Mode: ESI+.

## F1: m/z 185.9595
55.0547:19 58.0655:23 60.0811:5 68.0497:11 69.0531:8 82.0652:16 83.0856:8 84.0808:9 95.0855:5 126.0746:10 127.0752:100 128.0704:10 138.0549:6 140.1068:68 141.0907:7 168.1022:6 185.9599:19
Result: No confident formula. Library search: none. Observed at 0.3 min.

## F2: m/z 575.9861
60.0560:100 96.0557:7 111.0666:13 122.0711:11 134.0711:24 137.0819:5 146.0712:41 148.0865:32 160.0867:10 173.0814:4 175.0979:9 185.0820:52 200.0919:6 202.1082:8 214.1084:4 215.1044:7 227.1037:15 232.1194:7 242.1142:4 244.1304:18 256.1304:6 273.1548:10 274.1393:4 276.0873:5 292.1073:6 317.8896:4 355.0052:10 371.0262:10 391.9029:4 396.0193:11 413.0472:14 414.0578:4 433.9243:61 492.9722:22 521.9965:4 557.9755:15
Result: Mass differences fit H2O to 557.9755. Small ions: 160.0867 C9H10N3+, 148.0865 C8H10N3+, 146.0712 C8H8N3+, 137.0819 C6H9N4+, 134.0711 C7H8N3+, 122.0711 C6H8N3+, 111.0666 C4H7N4+, 96.0557 C4H6N3+. No confident formula. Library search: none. Observed at 0.5 min.

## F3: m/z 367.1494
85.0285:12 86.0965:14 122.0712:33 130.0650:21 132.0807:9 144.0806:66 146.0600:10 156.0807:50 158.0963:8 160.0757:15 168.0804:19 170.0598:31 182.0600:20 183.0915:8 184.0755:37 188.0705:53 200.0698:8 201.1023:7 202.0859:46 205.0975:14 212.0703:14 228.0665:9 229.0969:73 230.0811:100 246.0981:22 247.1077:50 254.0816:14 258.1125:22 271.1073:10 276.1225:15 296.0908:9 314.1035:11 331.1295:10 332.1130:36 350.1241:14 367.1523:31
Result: Mass differences fit H2O + NH3 to 332.1130, C6H10O5 to 205.0975. Candidate ion formulas, none certain: C17H23N2O7+ (score 0.91, explains 91%). Top candidate: [M+H]+ of C17H22N2O7. Under C17H23N2O7+: peaks explained: 350.1241 C17H20NO7+, 332.1130 C17H18NO6+, 296.0908 C17H14NO4+, 276.1225 C15H18NO4+, 271.1073 C15H15N2O3+, 258.1125 C15H16NO3+, 254.0816 C15H12NO3+, 247.1077 C13H15N2O3+, 230.0811 C13H12NO3+, 229.0969 C13H13N2O2+, 205.0975 C11H13N2O2+, 202.0859 C12H12NO2+, 201.1023 C12H13N2O+, 200.0698 C12H10NO2+, 188.0705 C11H10NO2+, 184.0755 C12H10NO+, 183.0915 C12H11N2+, 182.0600 C12H8NO+, 170.0598 C11H8NO+, 168.0804 C12H10N+, 160.0757 C10H10NO+, 158.0963 C11H12N+, 156.0807 C11H10N+, 146.0600 C9H8NO+, 144.0806 C10H10N+, 132.0807 C9H10N+, 130.0650 C9H8N+, 86.0965 C5H12N+, 85.0285 C4H5O2+. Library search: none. Observed at 0.5 min.

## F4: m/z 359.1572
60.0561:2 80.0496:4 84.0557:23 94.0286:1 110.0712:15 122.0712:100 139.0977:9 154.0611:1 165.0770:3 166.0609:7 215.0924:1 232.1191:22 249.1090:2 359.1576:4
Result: Small ions: 139.0977 C6H11N4+, 122.0712 C6H8N3+, 110.0712 C5H8N3+, 84.0557 C3H6N3+. Commonly read as 110.0712 (histidine immonium), though other structures fit. Candidate ion formulas, none certain: C15H19N8O3+ (score 0.33, explains 97%). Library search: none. Observed at 0.5 min.

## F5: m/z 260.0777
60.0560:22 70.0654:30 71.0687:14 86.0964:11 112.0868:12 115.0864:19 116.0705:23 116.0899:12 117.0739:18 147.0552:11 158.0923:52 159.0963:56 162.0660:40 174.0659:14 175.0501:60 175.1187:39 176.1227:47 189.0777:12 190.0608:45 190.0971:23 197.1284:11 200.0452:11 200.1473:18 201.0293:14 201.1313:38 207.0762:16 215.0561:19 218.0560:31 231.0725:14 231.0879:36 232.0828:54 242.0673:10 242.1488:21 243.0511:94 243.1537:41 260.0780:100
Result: Best ion formula, uncertain: C11H10N5O3+. Observed at 0.5 min.

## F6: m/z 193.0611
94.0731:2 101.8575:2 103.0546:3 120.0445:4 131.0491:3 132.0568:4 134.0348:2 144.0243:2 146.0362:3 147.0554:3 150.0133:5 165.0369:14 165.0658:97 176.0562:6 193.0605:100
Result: Best ion formula, uncertain: C9H9N2O3+. Possibly formed in the source. Observed at 0.5 min.
Peak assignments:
193.0605 = C9H9N2O3+ (precursor)
165.0658 = C8H9N2O2+ loss of CO
120.0445 = C7H6NO+ loss of C2H3NO2

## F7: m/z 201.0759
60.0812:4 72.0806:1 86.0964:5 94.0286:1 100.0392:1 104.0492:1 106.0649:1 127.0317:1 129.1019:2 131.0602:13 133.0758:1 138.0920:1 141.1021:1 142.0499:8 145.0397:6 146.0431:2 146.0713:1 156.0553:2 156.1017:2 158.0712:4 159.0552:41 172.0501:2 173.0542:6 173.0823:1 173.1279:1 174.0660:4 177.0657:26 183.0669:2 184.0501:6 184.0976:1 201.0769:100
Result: Best ion formula, uncertain: C10H9N4O+. Observed at 0.5 min.
Peak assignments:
201.0769 = C10H9N4O+ (precursor)
184.0501 = C10H6N3O+ loss of NH3
183.0669 = C10H7N4+ loss of H2O
174.0660 = C9H8N3O+ loss of HCN
172.0501 = C9H6N3O+ loss of CH3N
159.0552 = C9H7N2O+ loss of CH2N2
158.0712 = C9H8N3+ loss of HNCO
156.0553 = C9H6N3+ loss of CH3NO
145.0397 = C8H5N2O+ loss of C2H4N2
131.0602 = C8H7N2+ loss of C2H2N2O

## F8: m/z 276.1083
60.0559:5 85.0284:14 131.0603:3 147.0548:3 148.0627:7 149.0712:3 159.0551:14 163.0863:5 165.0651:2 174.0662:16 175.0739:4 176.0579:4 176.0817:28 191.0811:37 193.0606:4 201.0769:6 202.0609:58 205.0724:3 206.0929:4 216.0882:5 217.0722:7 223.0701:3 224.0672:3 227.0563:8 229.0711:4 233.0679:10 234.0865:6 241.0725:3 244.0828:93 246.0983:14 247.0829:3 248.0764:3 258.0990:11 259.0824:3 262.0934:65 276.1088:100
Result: C12H14N5O3+; most likely C12H13N5O3 as [M+H]+. No structure assigned. Observed at 0.6 min.
Peak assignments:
276.1088 = C12H14N5O3+ (precursor)
262.0934 = C11H12N5O3+ loss of CH2
258.0990 = C12H12N5O2+ loss of H2O
246.0983 = C11H12N5O2+ loss of CH2O
244.0828 = C11H10N5O2+ loss of CH4O
234.0865 = C11H12N3O3+ loss of CH2N2
229.0711 = C11H9N4O2+ loss of CH5NO
227.0563 = C11H7N4O2+ loss of CH7NO
217.0722 = C10H9N4O2+ loss of C2H5NO
216.0882 = C10H10N5O+ loss of C2H4O2
206.0929 = C10H12N3O2+ loss of C2H2N2O
202.0609 = C10H8N3O2+ loss of C2H6N2O
201.0769 = C10H9N4O+ loss of C2H5NO2
193.0606 = C9H9N2O3+ loss of C3H5N3
191.0811 = C10H11N2O2+ loss of C2H3N3O
176.0817 = C9H10N3O+
174.0662 = C9H8N3O+
163.0863 = C9H11N2O+
159.0551 = C9H7N2O+
85.0284 = C4H5O2+

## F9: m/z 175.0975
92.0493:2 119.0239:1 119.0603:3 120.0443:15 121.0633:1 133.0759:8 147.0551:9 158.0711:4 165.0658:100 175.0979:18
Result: Composition C9H11N4+; not identified further. Possibly formed in the source. Some main peaks are unassigned, so the spectrum may be mixed. Observed at 0.6 min.

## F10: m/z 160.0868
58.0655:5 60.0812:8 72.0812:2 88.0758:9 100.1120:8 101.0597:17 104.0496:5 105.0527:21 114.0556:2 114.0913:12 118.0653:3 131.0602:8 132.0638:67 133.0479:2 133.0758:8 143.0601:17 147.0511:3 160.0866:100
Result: C9H10N3+; most likely C9H9N3 as [M+H]+. No structure assigned. Observed at 0.6 min.

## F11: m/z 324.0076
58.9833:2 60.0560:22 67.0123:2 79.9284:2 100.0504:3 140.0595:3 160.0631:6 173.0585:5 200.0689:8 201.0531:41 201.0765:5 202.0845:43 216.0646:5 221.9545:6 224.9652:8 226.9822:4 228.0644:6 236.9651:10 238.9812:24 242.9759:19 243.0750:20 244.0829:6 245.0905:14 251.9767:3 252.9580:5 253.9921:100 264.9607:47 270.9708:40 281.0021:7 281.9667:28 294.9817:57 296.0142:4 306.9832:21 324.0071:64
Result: C11H11BrN5O2+; most likely C11H10BrN5O2 as [M+H]+. No structure assigned. Observed at 0.6 min.
Candidates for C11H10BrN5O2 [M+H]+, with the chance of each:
26% 10Z-Hymenialdisine, NC1=NC(=O)C(=C2CCNC(=O)c3[nH]c(Br)cc32)N1
12% Nc1nc(O)c(C2=CCNC(=O)c3[nH]cc(Br)c32)[nH]1
62% something else
Peak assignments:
324.0071 = C11H11BrN5O2+ (precursor)
296.0142 = C10H11BrN5O+ loss of CO
294.9817 = C10H8BrN4O2+ loss of CH3N
281.0021 = C10H10BrN4O+ loss of HNCO
264.9607 = C10H6BrN2O2+ loss of CH5N3
253.9921 = C9H9BrN3O+ loss of C2H2N2O
245.0905 = C11H11N5O2+•
244.0829 = C11H10N5O2+ loss of HBr
242.9759 = C8H8BrN2O2+ loss of C3H3N3
238.9812 = C9H8BrN2O+ loss of C2H3N3O
236.9651 = C9H6BrN2O+ loss of C2H5N3O
224.9652 = C8H6BrN2O+ loss of C3H5N3O
221.9545 = C9H5BrNO+
202.0845 = C10H10N4O+•
201.0765 = C10H9N4O+
201.0531 = C10H7N3O2+•

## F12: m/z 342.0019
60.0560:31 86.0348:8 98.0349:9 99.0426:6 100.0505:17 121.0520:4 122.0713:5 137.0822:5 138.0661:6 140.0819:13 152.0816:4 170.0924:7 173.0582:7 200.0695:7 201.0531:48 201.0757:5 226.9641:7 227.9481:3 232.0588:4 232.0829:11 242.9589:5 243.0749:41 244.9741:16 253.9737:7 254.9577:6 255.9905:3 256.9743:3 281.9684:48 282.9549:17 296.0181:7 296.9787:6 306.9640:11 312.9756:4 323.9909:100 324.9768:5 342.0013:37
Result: Mass differences fit H2O to 323.9909, H2O + NH3 to 306.9640. Small ions: 140.0819 C6H10N3O+, 138.0661 C6H8N3O+, 100.0505 C3H6N3O+, 98.0349 C3H4N3O+. No confident formula. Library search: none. Observed at 0.6 min.

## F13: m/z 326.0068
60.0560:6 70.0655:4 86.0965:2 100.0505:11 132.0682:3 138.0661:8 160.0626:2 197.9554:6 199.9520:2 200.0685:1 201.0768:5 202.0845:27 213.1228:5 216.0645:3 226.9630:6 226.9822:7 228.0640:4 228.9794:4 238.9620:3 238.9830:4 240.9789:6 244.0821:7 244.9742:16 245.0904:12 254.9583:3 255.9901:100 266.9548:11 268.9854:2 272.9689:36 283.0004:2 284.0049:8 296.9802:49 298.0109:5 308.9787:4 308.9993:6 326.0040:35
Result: Small ions: 100.0505 C3H6N3O+. Candidate ion formulas, none certain: C11H8N3O7S+ (score 0.35, explains 53%). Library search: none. Observed at 0.6 min.

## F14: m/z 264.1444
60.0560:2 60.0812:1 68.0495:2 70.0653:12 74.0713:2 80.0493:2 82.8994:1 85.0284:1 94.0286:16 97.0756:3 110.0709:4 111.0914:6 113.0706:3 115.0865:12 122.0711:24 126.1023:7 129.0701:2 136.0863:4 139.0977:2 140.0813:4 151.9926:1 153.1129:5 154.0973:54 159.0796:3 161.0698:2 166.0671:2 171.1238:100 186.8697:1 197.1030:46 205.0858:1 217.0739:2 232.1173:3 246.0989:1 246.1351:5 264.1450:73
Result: C12H18N5O2+; most likely C12H17N5O2 as [M+H]+. No structure assigned. Observed at 0.6 min.
Peak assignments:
264.1450 = C12H18N5O2+ (precursor)
246.1351 = C12H16N5O+ loss of H2O
197.1030 = C8H13N4O2+ loss of C4H5N
171.1238 = C7H15N4O+ loss of C5H3NO
154.0973 = C7H12N3O+
153.1129 = C7H13N4+
140.0813 = C6H10N3O+
126.1023 = C6H12N3+
122.0711 = C6H8N3+
115.0865 = C5H11N2O+
111.0914 = C6H11N2+
94.0286 = C5H4NO+
70.0653 = C4H8N+

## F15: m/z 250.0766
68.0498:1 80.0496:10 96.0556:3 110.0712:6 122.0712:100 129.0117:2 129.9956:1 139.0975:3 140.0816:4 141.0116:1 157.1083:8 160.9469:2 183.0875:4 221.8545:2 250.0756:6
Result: Small ions: 122.0712 C6H8N3+, 110.0712 C5H8N3+. No confident formula. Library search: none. Observed at 0.6 min.

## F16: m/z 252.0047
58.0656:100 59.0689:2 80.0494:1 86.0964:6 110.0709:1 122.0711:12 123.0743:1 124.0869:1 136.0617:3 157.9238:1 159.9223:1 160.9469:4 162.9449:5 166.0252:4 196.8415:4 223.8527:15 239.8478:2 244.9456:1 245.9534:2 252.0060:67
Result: No confident formula. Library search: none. Observed at 0.7 min.

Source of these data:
Source given for the study: environmental samples
Mass spectrometer: Q Exactive
Study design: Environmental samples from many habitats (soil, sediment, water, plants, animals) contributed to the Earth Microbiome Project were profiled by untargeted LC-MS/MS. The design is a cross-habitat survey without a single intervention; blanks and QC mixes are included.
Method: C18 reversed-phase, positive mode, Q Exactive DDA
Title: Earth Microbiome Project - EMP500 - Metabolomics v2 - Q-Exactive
